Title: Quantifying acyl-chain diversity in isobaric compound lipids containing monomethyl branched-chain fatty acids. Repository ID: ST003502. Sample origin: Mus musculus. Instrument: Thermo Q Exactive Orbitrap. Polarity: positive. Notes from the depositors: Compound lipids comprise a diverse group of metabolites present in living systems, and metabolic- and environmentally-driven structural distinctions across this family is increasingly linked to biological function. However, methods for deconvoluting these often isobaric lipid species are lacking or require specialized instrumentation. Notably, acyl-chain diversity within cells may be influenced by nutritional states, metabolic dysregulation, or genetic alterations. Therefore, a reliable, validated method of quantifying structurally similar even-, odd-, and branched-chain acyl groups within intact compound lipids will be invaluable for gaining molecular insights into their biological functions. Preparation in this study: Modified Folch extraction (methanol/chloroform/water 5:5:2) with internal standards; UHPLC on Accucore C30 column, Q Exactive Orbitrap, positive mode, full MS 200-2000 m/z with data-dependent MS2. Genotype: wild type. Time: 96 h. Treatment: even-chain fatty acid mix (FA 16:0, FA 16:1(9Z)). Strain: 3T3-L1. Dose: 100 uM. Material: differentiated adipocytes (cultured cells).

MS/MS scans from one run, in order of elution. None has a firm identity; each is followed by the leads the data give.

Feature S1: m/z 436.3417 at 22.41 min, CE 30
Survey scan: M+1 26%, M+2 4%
57.0700/105 = C4H9+
68.0032/11
71.0854/174 = C5H11+
92.0099/34
102.9601/11
113.1323/19
149.0229/999 = C8H5O3+
167.0334/179 = C8H7O4+
191.0690/12
221.1637/12
244.7433/11
What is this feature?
Likely formula C26H42O4 ([M+NH4]+, ion C26H46NO4+). Likely class: Benzene and substituted derivatives.
Possible structures for C26H42O4 [M+NH4]+ (probability): Dinonyl phthalate, CCCCCCCCCOC(=O)c1ccccc1C(=O)OCCCCCCCCC: 0.11; Octyl decyl phthalate, CCCCCCCCCCOC(=O)c1ccccc1C(=O)OCCCCCCCC: 0.05; 1-O-heptyl 2-O-undecyl benzene-1,2-dicarboxylate, CCCCCCCCCCCOC(=O)c1ccccc1C(=O)OCCCCCCC: 0.04; bis(2-ethylheptyl) benzene-1,2-dicarboxylate, CCCCCC(CC)COC(=O)c1ccccc1C(=O)OCC(CC)CCCCC: 0.03; none of these: 0.77

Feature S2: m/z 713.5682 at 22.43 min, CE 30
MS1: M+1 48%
57.0698/57 = C4H9+
67.0541/48 = C5H7+
69.0697/108 = C5H9+
71.0854/145 = C5H11+
74.0961/176
81.0698/66 = C6H9+
83.0851/96 = C6H11+
87.0931/46
88.1120/214
92.0104/151
95.0852/146 = C7H11+
99.0804/181 = C6H11O+
121.1006/49 = C9H13+
135.1168/102 = C10H15+
268.9149/51
409.3324/122
431.3083/74
437.3600/251
459.3427/149 = C27H48NaO4+
575.4954/81
592.0927/64
713.5688/999 = C43H78NaO6+ precursor
Annotation?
Likely formula C43H78O6 ([M+Na]+, ion C43H78NaO6+). Likely class: Glycerolipids.

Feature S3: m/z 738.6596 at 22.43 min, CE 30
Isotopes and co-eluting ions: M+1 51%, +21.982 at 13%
57.0701/59 = C4H9+
72.0312/10
74.0964/999
88.1117/116
92.0062/15
92.0108/40
93.0703/10
175.8946/13
304.8653/13
306.3586/14
443.2524/13
Identity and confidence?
Best ion formula, uncertain: C45H88NO6+.

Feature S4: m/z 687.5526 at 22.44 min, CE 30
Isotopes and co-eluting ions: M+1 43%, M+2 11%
57.0700/495 = C4H9+
69.0698/227 = C5H9+
71.0854/999 = C5H11+
81.0695/221 = C6H9+
83.0855/241 = C6H11+
85.1011/320 = C6H13+
92.0061/289
92.0123/458
95.0853/317 = C7H11+
97.1010/270 = C7H13+
99.0804/568 = C6H11O+
109.1014/230 = C8H13+
210.8845/212
409.3261/403
410.3324/538
411.3430/257 = C23H48NaO4+
412.3510/490
431.3125/322 = C25H44NaO4+
432.3162/452
434.3345/374
550.4932/891
572.4684/537
What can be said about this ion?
Best ion formula, uncertain: C41H76NaO6+.

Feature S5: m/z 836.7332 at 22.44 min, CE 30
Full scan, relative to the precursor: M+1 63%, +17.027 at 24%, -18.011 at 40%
67.0544/220 = C5H7+
69.0699/332 = C5H9+
71.0854/175 = C5H11+
81.0699/490 = C6H9+
83.0853/461 = C6H11+
92.0076/188
93.0699/199 = C7H9+
95.0857/591 = C7H11+
97.1013/267 = C7H13+
109.1011/338 = C8H13+
121.1011/306 = C9H13+
123.1171/185 = C9H15+
135.1168/253 = C10H15+
215.0232/175
302.7933/178
311.2593/222 = C22H33N+•
519.4417/320
545.4568/286
547.4685/999
549.4894/462
575.5048/564
705.2479/178
Annotation?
Best ion formula, uncertain: C51H98NO7+. Likely class: Glycerolipids.

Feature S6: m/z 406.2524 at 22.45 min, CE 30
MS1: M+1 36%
100.0774/9
119.0850/15 = C9H11+
120.1449/8
196.1110/28 = C14H14N+
245.2090/8
251.0208/9
406.2522/999 = C30H32N+ precursor
Identity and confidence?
Tentatively diAMS, CC(C)(c1ccccc1)c1ccc(Nc2ccc(C(C)(C)c3ccccc3)cc2)cc1 (C30H31N, [M+H]+).
Possible structures for C30H31N [M+H]+ (probability): diAMS, CC(C)(c1ccccc1)c1ccc(Nc2ccc(C(C)(C)c3ccccc3)cc2)cc1: 0.69; 3-methyl-N,N-bis(4-methylphenyl)-4-(3-phenylpropyl)aniline, Cc1ccc(N(c2ccc(C)cc2)c2ccc(CCCc3ccccc3)c(C)c2)cc1: 0.04; none of these: 0.27

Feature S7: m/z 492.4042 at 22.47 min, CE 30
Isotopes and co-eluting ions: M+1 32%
60.0809/29
85.1010/56 = C6H13+
92.0107/14
102.1275/999
Best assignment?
Best ion formula, uncertain: C30H54NO4+.

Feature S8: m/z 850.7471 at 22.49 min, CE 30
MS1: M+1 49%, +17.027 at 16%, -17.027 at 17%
67.0541/441 = C5H7+
69.0698/408 = C5H9+
81.0698/640 = C6H9+
83.0852/414 = C6H11+
92.0115/449
95.0854/782 = C7H11+
97.1009/323 = C7H13+
107.0851/192 = C8H11+
109.1010/484 = C8H13+
121.1012/487 = C9H13+
135.1169/324 = C10H15+
244.9543/175
311.2586/245
535.4702/316 = C34H63O4+
547.4681/402
549.4844/379 = C35H65O4+
561.4836/999
What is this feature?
Best ion formula, uncertain: C52H100NO7+.

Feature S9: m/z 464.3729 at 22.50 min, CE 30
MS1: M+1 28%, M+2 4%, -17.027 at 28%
57.0700/31
74.0963/999 = C4H12N+
149.0228/31
Which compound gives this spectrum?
Best ion formula, uncertain: C28H50NO4+.

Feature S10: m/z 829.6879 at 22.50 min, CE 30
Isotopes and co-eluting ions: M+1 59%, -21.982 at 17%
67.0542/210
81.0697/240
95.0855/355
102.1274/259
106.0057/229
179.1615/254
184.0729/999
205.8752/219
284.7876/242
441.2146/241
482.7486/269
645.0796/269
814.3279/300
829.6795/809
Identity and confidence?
By mass alone: 102.1274 C6H16N+, 95.0855 C7H11+, 81.0697 C6H9+, 67.0542 C5H7+. No confident formula. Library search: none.

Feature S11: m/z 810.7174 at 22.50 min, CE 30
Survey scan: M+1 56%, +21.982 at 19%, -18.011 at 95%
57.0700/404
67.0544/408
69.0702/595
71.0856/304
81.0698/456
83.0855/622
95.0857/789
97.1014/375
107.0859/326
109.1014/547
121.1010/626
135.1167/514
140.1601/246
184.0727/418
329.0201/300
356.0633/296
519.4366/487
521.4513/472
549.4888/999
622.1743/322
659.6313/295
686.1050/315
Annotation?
By mass alone: 135.1167 C10H15+, 121.1010 C9H13+, 109.1014 C8H13+, 97.1014 C7H13+, 95.0857 C7H11+, 83.0855 C6H11+, 81.0698 C6H9+, 71.0856 C5H11+, 69.0702 C5H9+, 67.0544 C5H7+, 57.0700 C4H9+. No confident formula. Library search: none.

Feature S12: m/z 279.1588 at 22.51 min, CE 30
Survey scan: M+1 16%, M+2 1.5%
57.0699/49 = C4H9+
71.0855/55 = C5H11+
149.0230/999 = C8H5O3+
167.0335/37
Which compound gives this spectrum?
Tentatively MEHP, CCCCC(CC)COC(=O)c1ccccc1C(=O)O (C16H22O4, [M+H]+). Likely class: Benzene and substituted derivatives.
Possible structures for C16H22O4 [M+H]+ (probability): MEHP, CCCCC(CC)COC(=O)c1ccccc1C(=O)O: 0.66; Octyl hydrogen phthalate, CCCCCCCCOC(=O)c1ccccc1C(=O)O: 0.04; none of these: 0.30

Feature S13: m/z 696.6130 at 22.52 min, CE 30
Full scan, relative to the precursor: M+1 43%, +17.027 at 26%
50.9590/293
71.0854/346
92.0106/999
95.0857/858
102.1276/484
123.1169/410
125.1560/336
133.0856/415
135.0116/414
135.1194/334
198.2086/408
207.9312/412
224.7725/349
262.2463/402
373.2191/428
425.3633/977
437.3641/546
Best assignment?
Best ion formula, uncertain: C42H82NO6+.

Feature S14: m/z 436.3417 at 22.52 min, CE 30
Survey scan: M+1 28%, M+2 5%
57.0700/88 = C4H9+
71.0855/134 = C5H11+
92.0093/42
149.0229/999 = C8H5O3+
167.0335/157 = C8H7O4+
172.0562/11
209.0791/13
225.2769/12
Annotation?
Likely formula C26H42O4 ([M+NH4]+, ion C26H46NO4+). Likely class: Benzene and substituted derivatives.
Possible structures for C26H42O4 [M+NH4]+ (probability): Dinonyl phthalate, CCCCCCCCCOC(=O)c1ccccc1C(=O)OCCCCCCCCC: 0.11; Octyl decyl phthalate, CCCCCCCCCCOC(=O)c1ccccc1C(=O)OCCCCCCCC: 0.05; 1-O-heptyl 2-O-undecyl benzene-1,2-dicarboxylate, CCCCCCCCCCCOC(=O)c1ccccc1C(=O)OCCCCCCC: 0.04; bis(2-ethylheptyl) benzene-1,2-dicarboxylate, CCCCCC(CC)COC(=O)c1ccccc1C(=O)OCC(CC)CCCCC: 0.03; none of these: 0.77

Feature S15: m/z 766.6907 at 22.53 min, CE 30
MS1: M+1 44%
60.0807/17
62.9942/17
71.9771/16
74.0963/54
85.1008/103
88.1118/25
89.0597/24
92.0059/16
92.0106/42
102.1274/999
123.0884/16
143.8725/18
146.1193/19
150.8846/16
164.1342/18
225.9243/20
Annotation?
By mass alone: 102.1274 C6H16N+, 85.1008 C6H13+, 74.0963 C4H12N+. No confident formula. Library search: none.

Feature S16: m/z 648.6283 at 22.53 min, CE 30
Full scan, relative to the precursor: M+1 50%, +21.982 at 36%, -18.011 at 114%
69.0700/12
81.0695/11
82.0647/17
92.0107/37
93.0698/12
109.1004/14
245.9537/10
250.2522/121 = C17H32N+
262.2519/999 = C18H32N+
262.2807/22
264.2690/15
280.2633/145 = C18H34NO+
319.0143/12
368.3852/16
528.0114/11
Identity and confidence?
Tentatively the lipid Cer 42:2;O2 (C42H81NO3, [M+H]+).

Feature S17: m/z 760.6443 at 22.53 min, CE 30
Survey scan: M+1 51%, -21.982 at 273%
67.0541/769 = C5H7+
69.0698/402 = C5H9+
71.0851/342 = C5H11+
79.0540/331 = C6H7+
81.0698/999 = C6H9+
83.0855/787 = C6H11+
92.0078/460
93.0698/429 = C7H9+
95.0851/905 = C7H11+
97.1006/535 = C7H13+
107.0855/380 = C8H11+
109.1013/704 = C8H13+
119.0847/344 = C9H11+
121.1012/369 = C9H13+
135.1166/829 = C10H15+
137.1315/342 = C10H17+
149.1319/366 = C11H17+
257.7300/437
463.3758/694 = C29H51O4+
489.3909/859 = C31H53O4+
491.4084/757 = C31H55O4+
517.4211/436
What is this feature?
Likely formula C47H82O6 ([M+NH4]+, ion C47H86NO6+). Likely class: Glycerolipids.

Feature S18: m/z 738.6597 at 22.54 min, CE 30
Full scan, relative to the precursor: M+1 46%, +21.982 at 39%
57.0698/64 = C4H9+
60.0808/16
74.0963/999
92.0104/56
191.0948/15
194.9376/17
196.9216/17
232.1297/15
464.6553/17
570.6210/18
687.6626/20
What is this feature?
Best ion formula, uncertain: C45H88NO6+.

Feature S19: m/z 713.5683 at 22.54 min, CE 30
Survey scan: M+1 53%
55.0378/48
57.0702/84 = C4H9+
60.0898/47
67.0371/48
67.0543/91 = C5H7+
71.0491/124 = C4H7O+
74.0966/286
81.0701/78 = C6H9+
83.0855/97 = C6H11+
92.0095/208
95.0855/105 = C7H11+
97.1013/89 = C7H13+
99.9963/68
103.0737/62
135.1167/84 = C10H15+
409.3330/315
431.3124/263 = C25H44NaO4+
595.5992/70
603.5405/104
625.5049/86
713.5653/999 = C43H78NaO6+ precursor
What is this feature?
The ion is C43H78NaO6+. Likely class: Glycerolipids. Another ion of the same compound would help confirm this.

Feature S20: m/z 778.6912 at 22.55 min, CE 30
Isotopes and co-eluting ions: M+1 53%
57.0332/26
71.0852/59 = C5H11+
74.0963/96
88.1117/999
92.0070/38
103.0157/36
184.7747/34
273.0141/36
433.4258/39
What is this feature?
Best ion formula, uncertain: C48H92NO6+.

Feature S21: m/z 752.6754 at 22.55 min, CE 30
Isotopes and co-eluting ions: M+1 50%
60.0807/23
71.0854/60 = C5H11+
74.0962/16
88.1117/999
92.0072/15
92.0123/12
102.1276/20
724.5977/13
Which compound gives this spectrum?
Best ion formula, uncertain: C46H90NO6+.

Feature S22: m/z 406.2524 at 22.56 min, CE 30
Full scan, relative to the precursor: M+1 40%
92.0103/12
108.9319/8
117.8454/8
119.0854/17 = C9H11+
196.1122/20 = C14H14N+
310.7499/9
391.2283/15 = C29H29N+•
406.2521/999 = C30H32N+ precursor
What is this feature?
Tentatively diAMS, CC(C)(c1ccccc1)c1ccc(Nc2ccc(C(C)(C)c3ccccc3)cc2)cc1 (C30H31N, [M+H]+). Likely class: Benzene and substituted derivatives.
Possible structures for C30H31N [M+H]+ (probability): diAMS, CC(C)(c1ccccc1)c1ccc(Nc2ccc(C(C)(C)c3ccccc3)cc2)cc1: 0.65; none of these: 0.35
